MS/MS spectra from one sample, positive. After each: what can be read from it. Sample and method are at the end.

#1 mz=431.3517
57.0704 6 C4H9+
69.0702 6 C5H9+
83.0857 6 C6H11+
89.0597 9
90.9767 27
95.0856 6 C7H11+
151.0755 100 C9H11O2+
152.0788 13
158.9641 16
177.0913 5 C11H13O2+
191.1071 9 C12H15O2+
203.1070 6 C13H15O2+
205.1226 4 C13H17O2+
217.1225 5 C14H17O2+
221.1174 5 C13H17O3+
226.9515 16
231.1381 4 C15H19O2+
431.3523 10 precursor
Interpretation: Ion C28H47O3+, likely [M+H]+ of C28H46O3; structure open. Estimated probability 0.75. Retention 372 s.

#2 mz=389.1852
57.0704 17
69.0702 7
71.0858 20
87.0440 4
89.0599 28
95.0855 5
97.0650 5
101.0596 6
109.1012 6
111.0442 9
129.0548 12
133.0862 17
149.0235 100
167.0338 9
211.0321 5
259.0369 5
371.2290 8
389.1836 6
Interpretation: By mass alone: 133.0862 C6H13O3+, 129.0548 C6H9O3+, 111.0442 C6H7O2+, 109.1012 C8H13+, 101.0596 C5H9O2+, 95.0855 C7H11+, 89.0599 C4H9O2+, 71.0858 C5H11+, 69.0702 C5H9+, 57.0704 C4H9+. Ranked ion formulas (unconfirmed): C16H29N4O5S+ (score 0.24, explains 83%). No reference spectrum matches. Retention 394 s.

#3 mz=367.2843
71.0859 22 C5H11+
81.0700 9 C6H9+
95.0855 10 C7H11+
99.0805 10 C6H11O+
123.0807 12 C8H11O+
133.1016 12 C10H13+
179.1433 35 C12H19O+
251.2005 13 C16H27O2+
293.2112 17 C18H29O3+
303.2679 13 C21H35O+
307.1361 10
309.1509 48
310.1550 11
327.1611 14
331.2632 45 C22H35O2+
332.2667 13
349.2738 100 C22H37O3+
350.2774 28
Interpretation: Ion C22H39O4+, likely [M+H]+ of C22H38O4; structure open. Estimated probability 0.90. Retention 323 s.

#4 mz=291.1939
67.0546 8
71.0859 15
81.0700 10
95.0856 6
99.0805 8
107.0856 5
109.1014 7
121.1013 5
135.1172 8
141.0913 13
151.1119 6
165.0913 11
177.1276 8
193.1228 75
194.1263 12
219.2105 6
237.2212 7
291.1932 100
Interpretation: By mass alone: 165.0913 C10H13O2+, 151.1119 C10H15O+, 141.0913 C8H13O2+, 135.1172 C10H15+, 121.1013 C9H13+, 109.1014 C8H13+, 107.0856 C8H11+, 99.0805 C6H11O+, 95.0856 C7H11+, 81.0700 C6H9+, 71.0859 C5H11+, 67.0546 C5H7+. No formula scored well. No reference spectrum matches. Retention 319 s.

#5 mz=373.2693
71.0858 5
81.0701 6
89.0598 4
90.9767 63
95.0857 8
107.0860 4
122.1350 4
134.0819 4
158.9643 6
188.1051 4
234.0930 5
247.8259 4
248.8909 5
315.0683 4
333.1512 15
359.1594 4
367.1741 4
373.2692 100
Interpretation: By mass alone: 134.0819 C5H12NO3+, 107.0860 C8H11+, 95.0857 C7H11+, 89.0598 C4H9O2+, 81.0701 C6H9+, 71.0858 C5H11+. No formula scored well. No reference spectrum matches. Retention 387 s.

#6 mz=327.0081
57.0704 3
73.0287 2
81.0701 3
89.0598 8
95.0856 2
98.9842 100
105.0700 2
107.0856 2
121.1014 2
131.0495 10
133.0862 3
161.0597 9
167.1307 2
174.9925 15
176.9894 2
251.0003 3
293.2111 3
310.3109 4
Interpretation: Ion formula probably C9H19Cl3O4P+. Estimated probability 0.80. Retention 313 s.
Candidates for C9H18Cl3O4P [M+H]+, with the chance of each: Tris(2-chloropropyl) phosphate, CC(Cl)COP(=O)(OCC(C)Cl)OCC(C)Cl 0.35 | Tris(1-chloro-2-propyl)phosphate, CC(CCl)OP(=O)(OC(C)CCl)OC(C)CCl 0.17 | bis(1-chloropropan-2-yl) 2-chloropropyl phosphate, CC(Cl)COP(=O)(OC(C)CCl)OC(C)CCl 0.06 | 1-chloropropan-2-yl bis(2-chloropropyl) phosphate, CC(Cl)COP(=O)(OCC(C)Cl)OC(C)CCl 0.04 | Tris(3-chloropropyl) phosphate, O=P(OCCCCl)(OCCCCl)OCCCCl 0.04 | something else 0.34

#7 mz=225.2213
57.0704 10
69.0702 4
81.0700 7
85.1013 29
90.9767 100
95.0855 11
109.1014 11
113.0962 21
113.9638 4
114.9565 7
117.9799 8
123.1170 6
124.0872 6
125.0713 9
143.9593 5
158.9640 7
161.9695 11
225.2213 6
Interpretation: Ion formula probably C15H29O+. The call may need more than this one scan. Much of the strong signal is not assigned to this ion. Retention 332 s.

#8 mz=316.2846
55.0547 14 C4H7+
67.0546 18 C5H7+
69.0702 27 C5H9+
71.0858 12 C5H11+
81.0701 32 C6H9+
83.0492 14 C5H7O+
83.0858 19 C6H11+
95.0855 26 C7H11+
97.0648 21 C6H9O+
97.1013 23 C7H13+
101.0599 12 C5H9O2+
105.0335 24
106.0370 18
109.1015 27 C8H13+
111.1169 18 C8H15+
121.1013 14 C9H13+
149.0599 89
150.0632 100
Interpretation: Ion formula probably C18H38NO3+. Estimated probability 0.84. Retention 332 s.

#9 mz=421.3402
81.0700 8 C6H9+
85.0285 20 C4H5O2+
90.9766 14
91.0544 7 C7H7+
91.8894 6
95.0855 8 C7H11+
109.1013 6 C8H13+
126.0527 74 C4H9NNaO2+
148.1316 6
151.0751 6 C9H11O2+
158.9641 7
226.9513 9
296.2950 22 C19H38NO+
318.2760 49 C19H37NNaO+
319.2810 7
363.3350 53 C21H44N2NaO+
364.3373 12
421.3403 100 precursor
Interpretation: Tentatively pendecamaine, CCCCCCCCCCCCCCCC(=O)NCCC[N+](C)(C)CC(=O)[O-] or a related isomer (C23H46N2O3, [M+Na]+). Estimated probability 0.67. Retention 315 s.
Candidates for C23H46N2O3 [M+Na]+, with the chance of each: pendecamaine, CCCCCCCCCCCCCCCC(=O)NCCC[N+](C)(C)CC(=O)[O-] 0.67 | something else 0.33

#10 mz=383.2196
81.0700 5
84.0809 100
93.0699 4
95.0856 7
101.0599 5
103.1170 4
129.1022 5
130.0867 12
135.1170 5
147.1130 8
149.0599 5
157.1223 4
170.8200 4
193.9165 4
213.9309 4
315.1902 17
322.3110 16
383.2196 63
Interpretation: By mass alone: 147.1130 C6H15N2O2+, 130.0867 C6H12NO2+, 95.0856 C7H11+, 84.0809 C5H10N+, 81.0700 C6H9+. No formula scored well. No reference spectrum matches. Retention 309 s.

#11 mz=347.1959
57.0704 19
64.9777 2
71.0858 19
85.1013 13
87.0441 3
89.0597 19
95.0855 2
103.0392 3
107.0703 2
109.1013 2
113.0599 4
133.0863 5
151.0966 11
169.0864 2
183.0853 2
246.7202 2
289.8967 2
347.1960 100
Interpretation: By mass alone: 169.0864 C9H13O3+, 151.0966 C6H15O4+, 133.0863 C6H13O3+, 113.0599 C6H9O2+, 109.1013 C8H13+, 107.0703 C4H11O3+, 103.0392 C4H7O3+, 95.0855 C7H11+, 89.0597 C4H9O2+, 87.0441 C4H7O2+, 85.1013 C6H13+, 71.0858 C5H11+, 57.0704 C4H9+. Ranked ion formulas (unconfirmed): C19H27N2O4+ (score 0.17, explains 80%). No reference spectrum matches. Retention 379 s.

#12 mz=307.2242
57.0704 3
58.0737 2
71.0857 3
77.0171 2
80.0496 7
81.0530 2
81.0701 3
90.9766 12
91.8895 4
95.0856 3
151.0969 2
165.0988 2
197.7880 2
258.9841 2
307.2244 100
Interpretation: By mass alone: 151.0969 C6H15O4+, 95.0856 C7H11+, 81.0701 C6H9+, 80.0496 C5H6N+, 71.0857 C5H11+, 57.0704 C4H9+. No formula scored well. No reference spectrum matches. Retention 350 s.

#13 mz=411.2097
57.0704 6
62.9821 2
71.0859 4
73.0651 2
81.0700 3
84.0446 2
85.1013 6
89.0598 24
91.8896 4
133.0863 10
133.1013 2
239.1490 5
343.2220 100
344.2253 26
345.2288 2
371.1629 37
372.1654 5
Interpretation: By mass alone: 133.0863 C6H13O3+, 89.0598 C4H9O2+, 85.1013 C6H13+, 57.0704 C4H9+. No formula scored well. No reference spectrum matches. Retention 343 s.

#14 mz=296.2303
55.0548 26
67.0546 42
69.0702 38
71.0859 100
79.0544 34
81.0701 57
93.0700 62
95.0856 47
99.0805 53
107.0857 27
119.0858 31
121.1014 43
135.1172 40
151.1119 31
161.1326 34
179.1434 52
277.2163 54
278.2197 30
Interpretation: A weak lead: FA 18:3;O, C18H30O3, [M+H]+. What was isolated is the M+1 isotope of that ion. Estimated probability 0.52. Retention 336 s.

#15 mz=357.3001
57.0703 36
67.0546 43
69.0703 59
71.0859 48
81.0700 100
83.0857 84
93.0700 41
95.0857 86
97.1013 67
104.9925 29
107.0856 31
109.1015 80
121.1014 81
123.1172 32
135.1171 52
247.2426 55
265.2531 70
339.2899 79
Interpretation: Losses from the precursor: H2O to 339.2899. By mass alone: 135.1171 C10H15+, 123.1172 C9H15+, 121.1014 C9H13+, 109.1015 C8H13+, 107.0856 C8H11+, 97.1013 C7H13+, 95.0857 C7H11+, 93.0700 C7H9+, 83.0857 C6H11+, 81.0700 C6H9+, 71.0859 C5H11+, 69.0703 C5H9+, 67.0546 C5H7+, 57.0703 C4H9+. No formula scored well. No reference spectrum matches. Retention 399 s.

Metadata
Source: Homo sapiens
Instrument: Q Exactive
Study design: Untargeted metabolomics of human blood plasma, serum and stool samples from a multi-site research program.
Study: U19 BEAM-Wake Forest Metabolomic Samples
Tags: Serum, Plasma, Fecal
